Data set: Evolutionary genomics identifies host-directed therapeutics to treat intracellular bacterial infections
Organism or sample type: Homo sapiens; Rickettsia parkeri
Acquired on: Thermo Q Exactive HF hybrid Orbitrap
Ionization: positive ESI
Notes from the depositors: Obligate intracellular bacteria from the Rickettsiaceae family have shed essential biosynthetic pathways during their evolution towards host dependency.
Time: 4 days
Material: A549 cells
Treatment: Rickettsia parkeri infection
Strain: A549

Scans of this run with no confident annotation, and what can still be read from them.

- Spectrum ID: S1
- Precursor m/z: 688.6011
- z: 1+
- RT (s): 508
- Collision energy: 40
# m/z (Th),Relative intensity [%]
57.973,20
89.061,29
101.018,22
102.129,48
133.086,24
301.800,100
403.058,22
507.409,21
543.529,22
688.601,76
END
Tentative composition C42H83KNO3+. Another ion of the same compound would help confirm this.

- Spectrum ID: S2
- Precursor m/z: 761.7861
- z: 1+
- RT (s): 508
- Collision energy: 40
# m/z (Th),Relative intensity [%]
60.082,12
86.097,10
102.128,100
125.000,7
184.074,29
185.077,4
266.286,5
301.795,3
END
Small ions: 102.128 C6H16N+, 86.097 C5H12N+, 60.082 C3H10N+.

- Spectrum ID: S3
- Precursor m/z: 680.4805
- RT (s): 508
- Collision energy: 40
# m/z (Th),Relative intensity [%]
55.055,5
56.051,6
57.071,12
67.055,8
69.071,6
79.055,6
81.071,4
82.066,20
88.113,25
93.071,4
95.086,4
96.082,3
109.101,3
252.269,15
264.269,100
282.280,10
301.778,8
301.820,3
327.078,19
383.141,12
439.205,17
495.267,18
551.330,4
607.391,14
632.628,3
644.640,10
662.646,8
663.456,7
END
Composition C42H67NO4P+; not identified further. Another ion of the same compound would help confirm this. The spectrum may be mixed.
